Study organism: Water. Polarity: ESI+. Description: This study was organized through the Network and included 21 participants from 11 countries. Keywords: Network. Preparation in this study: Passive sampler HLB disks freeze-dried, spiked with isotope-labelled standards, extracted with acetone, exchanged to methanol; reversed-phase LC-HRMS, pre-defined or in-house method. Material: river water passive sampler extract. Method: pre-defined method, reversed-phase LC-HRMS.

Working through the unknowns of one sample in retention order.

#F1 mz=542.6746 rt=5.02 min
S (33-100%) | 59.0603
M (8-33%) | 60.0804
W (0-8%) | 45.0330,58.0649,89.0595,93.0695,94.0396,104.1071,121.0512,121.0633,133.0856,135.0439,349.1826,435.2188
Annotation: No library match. Formula: undetermined. Low-mass fragments fit 60.0804 C3H10N+, 59.0603 C2H7N2+, 58.0649 C3H8N+.

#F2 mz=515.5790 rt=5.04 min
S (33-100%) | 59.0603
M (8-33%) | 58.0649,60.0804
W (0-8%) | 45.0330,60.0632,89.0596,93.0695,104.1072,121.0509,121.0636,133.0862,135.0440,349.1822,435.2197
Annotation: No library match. Formula: undetermined. Low-mass fragments fit 60.0804 C3H10N+, 59.0603 C2H7N2+, 58.0649 C3H8N+.

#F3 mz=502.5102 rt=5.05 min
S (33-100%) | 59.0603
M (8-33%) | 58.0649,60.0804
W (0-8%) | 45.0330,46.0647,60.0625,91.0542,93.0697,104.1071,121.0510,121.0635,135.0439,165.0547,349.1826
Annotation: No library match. Formula: undetermined. Low-mass fragments fit 60.0804 C3H10N+, 59.0603 C2H7N2+, 58.0649 C3H8N+.

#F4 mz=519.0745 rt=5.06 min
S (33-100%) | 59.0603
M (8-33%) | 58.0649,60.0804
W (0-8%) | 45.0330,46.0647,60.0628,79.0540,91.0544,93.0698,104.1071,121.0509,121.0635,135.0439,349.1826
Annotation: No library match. Formula: undetermined. Low-mass fragments fit 60.0804 C3H10N+, 59.0603 C2H7N2+, 58.0649 C3H8N+.

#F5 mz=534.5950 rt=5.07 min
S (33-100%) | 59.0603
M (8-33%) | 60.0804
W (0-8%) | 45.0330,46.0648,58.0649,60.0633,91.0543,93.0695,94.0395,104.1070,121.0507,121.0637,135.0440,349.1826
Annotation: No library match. Formula: undetermined. Low-mass fragments fit 60.0804 C3H10N+, 59.0603 C2H7N2+, 58.0649 C3H8N+.

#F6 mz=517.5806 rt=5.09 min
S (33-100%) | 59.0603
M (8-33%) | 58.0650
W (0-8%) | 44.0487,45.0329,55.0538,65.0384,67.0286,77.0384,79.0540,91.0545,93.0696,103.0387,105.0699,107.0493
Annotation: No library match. Formula: undetermined. Low-mass fragments fit 91.0545 C7H7+, 77.0384 C6H5+, 59.0603 C2H7N2+, 58.0650 C3H8N+.

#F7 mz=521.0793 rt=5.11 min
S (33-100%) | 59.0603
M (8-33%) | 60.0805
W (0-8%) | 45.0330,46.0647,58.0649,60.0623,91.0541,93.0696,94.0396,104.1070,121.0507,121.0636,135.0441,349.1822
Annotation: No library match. Formula: undetermined. Low-mass fragments fit 60.0805 C3H10N+, 59.0603 C2H7N2+, 58.0649 C3H8N+.

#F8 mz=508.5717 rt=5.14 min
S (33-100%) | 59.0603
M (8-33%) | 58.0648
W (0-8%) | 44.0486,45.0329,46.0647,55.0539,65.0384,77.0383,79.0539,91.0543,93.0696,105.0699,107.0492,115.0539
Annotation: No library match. Formula: undetermined. Low-mass fragments fit 91.0543 C7H7+, 77.0383 C6H5+, 59.0603 C2H7N2+, 58.0648 C3H8N+.

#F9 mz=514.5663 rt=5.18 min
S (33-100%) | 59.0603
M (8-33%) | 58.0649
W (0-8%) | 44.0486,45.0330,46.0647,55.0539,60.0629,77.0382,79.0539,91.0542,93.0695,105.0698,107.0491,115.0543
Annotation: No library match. Formula: undetermined. Low-mass fragments fit 91.0542 C7H7+, 77.0382 C6H5+, 59.0603 C2H7N2+, 58.0649 C3H8N+.

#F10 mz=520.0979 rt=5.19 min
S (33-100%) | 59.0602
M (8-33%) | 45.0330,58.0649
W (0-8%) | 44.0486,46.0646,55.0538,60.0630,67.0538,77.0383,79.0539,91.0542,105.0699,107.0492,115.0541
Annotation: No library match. Formula: undetermined. Low-mass fragments fit 91.0542 C7H7+, 77.0383 C6H5+, 59.0602 C2H7N2+, 58.0649 C3H8N+.

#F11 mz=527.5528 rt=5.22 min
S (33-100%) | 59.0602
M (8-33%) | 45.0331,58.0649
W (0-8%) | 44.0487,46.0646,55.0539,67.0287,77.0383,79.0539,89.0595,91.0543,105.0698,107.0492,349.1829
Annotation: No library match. Formula: undetermined. Low-mass fragments fit 91.0543 C7H7+, 77.0383 C6H5+, 59.0602 C2H7N2+, 58.0649 C3H8N+, 45.0331 C2H5O+.

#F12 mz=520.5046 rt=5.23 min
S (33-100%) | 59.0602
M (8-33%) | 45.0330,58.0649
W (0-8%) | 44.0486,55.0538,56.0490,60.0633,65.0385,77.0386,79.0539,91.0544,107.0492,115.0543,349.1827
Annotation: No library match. Formula: undetermined. Low-mass fragments fit 91.0544 C7H7+, 77.0386 C6H5+, 59.0602 C2H7N2+, 58.0649 C3H8N+.

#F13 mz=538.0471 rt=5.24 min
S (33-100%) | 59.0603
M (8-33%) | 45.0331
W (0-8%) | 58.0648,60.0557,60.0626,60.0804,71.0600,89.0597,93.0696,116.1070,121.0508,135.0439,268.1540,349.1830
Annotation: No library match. Formula: undetermined. Low-mass fragments fit 60.0804 C3H10N+, 59.0603 C2H7N2+, 58.0648 C3H8N+, 45.0331 C2H5O+.

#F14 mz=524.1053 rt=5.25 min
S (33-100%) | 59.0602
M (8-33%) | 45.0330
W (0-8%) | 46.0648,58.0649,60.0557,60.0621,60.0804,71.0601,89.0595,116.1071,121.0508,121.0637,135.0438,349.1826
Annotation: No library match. Formula: undetermined. Low-mass fragments fit 116.1071 C6H14NO+, 60.0804 C3H10N+, 59.0602 C2H7N2+, 58.0649 C3H8N+.

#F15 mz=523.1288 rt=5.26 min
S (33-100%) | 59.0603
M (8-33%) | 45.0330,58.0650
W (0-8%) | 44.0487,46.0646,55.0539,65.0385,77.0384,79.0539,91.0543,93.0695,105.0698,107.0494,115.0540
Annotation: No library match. Formula: undetermined. Low-mass fragments fit 91.0543 C7H7+, 77.0384 C6H5+, 59.0603 C2H7N2+, 58.0650 C3H8N+.

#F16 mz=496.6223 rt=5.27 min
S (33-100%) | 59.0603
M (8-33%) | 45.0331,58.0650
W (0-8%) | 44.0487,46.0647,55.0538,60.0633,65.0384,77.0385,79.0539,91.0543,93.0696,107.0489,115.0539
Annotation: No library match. Formula: undetermined. Low-mass fragments fit 91.0543 C7H7+, 77.0385 C6H5+, 59.0603 C2H7N2+, 58.0650 C3H8N+, 45.0331 C2H5O+.

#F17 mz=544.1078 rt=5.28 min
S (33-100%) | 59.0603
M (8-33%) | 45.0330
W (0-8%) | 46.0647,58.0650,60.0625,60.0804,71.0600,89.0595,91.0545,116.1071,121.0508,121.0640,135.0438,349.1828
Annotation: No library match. Formula: undetermined. Low-mass fragments fit 116.1071 C6H14NO+, 60.0804 C3H10N+, 59.0603 C2H7N2+, 58.0650 C3H8N+.

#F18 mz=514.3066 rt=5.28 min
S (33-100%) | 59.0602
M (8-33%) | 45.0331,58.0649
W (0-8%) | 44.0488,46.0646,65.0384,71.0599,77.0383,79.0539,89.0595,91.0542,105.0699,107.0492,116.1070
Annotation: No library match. Formula: undetermined. Low-mass fragments fit 91.0542 C7H7+, 77.0383 C6H5+, 59.0602 C2H7N2+, 58.0649 C3H8N+, 45.0331 C2H5O+.

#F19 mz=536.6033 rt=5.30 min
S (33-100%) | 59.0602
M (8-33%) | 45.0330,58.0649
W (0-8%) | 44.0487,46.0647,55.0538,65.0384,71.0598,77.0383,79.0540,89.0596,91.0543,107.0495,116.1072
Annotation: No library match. Formula: undetermined. Low-mass fragments fit 91.0543 C7H7+, 77.0383 C6H5+, 59.0602 C2H7N2+, 58.0649 C3H8N+.

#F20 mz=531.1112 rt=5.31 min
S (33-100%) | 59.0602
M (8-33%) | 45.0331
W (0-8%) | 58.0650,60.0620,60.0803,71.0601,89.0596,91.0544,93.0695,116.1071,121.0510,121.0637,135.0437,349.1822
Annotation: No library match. Formula: undetermined. Low-mass fragments fit 116.1071 C6H14NO+, 59.0602 C2H7N2+, 58.0650 C3H8N+, 45.0331 C2H5O+.

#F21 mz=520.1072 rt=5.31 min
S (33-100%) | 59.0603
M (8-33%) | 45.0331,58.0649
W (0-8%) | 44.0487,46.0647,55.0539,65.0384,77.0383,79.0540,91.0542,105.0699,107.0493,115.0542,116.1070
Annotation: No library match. Formula: undetermined. Low-mass fragments fit 91.0542 C7H7+, 77.0383 C6H5+, 59.0603 C2H7N2+, 58.0649 C3H8N+, 45.0331 C2H5O+.

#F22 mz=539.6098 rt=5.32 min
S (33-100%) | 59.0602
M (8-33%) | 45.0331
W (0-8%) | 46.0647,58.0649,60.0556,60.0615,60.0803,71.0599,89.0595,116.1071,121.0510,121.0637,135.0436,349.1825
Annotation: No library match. Formula: undetermined. Low-mass fragments fit 116.1071 C6H14NO+, 89.0595 C4H9O2+, 59.0602 C2H7N2+, 58.0649 C3H8N+, 45.0331 C2H5O+.

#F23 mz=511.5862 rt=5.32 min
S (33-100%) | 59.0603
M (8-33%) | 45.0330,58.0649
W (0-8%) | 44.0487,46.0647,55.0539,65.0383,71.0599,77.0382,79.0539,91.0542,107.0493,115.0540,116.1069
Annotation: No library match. Formula: undetermined. Low-mass fragments fit 91.0542 C7H7+, 77.0382 C6H5+, 59.0603 C2H7N2+, 58.0649 C3H8N+.

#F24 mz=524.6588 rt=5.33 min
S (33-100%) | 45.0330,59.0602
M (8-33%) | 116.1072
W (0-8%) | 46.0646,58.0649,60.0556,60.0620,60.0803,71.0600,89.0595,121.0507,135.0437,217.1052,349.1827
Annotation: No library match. Formula: undetermined. Low-mass fragments fit 116.1072 C6H14NO+, 89.0595 C4H9O2+, 71.0600 C3H7N2+, 59.0602 C2H7N2+, 58.0649 C3H8N+.

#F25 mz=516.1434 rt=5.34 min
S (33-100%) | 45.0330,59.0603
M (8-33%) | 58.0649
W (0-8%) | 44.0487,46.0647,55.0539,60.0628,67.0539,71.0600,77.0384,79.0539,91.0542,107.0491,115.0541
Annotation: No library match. Formula: undetermined. Low-mass fragments fit 91.0542 C7H7+, 77.0384 C6H5+, 59.0603 C2H7N2+, 58.0649 C3H8N+.

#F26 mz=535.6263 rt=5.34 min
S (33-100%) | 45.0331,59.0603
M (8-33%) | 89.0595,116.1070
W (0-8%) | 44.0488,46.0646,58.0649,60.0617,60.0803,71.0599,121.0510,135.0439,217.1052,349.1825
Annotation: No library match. Formula: undetermined. Low-mass fragments fit 116.1070 C6H14NO+, 89.0595 C4H9O2+, 60.0803 C3H10N+, 59.0603 C2H7N2+, 58.0649 C3H8N+, 45.0331 C2H5O+.

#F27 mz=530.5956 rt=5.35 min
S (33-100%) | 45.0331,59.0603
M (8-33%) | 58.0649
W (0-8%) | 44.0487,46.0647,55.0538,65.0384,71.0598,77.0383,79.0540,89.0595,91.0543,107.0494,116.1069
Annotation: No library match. Formula: undetermined. Low-mass fragments fit 91.0543 C7H7+, 77.0383 C6H5+, 59.0603 C2H7N2+, 58.0649 C3H8N+, 45.0331 C2H5O+.

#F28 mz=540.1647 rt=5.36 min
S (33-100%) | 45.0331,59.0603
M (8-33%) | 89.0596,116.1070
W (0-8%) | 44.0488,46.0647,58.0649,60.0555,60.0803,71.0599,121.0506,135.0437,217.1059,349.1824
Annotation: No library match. Formula: undetermined. Low-mass fragments fit 116.1070 C6H14NO+, 89.0596 C4H9O2+, 60.0803 C3H10N+, 59.0603 C2H7N2+, 58.0649 C3H8N+, 45.0331 C2H5O+.

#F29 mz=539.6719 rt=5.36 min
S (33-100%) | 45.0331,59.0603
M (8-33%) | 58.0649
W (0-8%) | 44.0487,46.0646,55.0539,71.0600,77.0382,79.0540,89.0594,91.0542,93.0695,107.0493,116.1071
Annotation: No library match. Formula: undetermined. Low-mass fragments fit 91.0542 C7H7+, 77.0382 C6H5+, 59.0603 C2H7N2+, 58.0649 C3H8N+, 45.0331 C2H5O+.
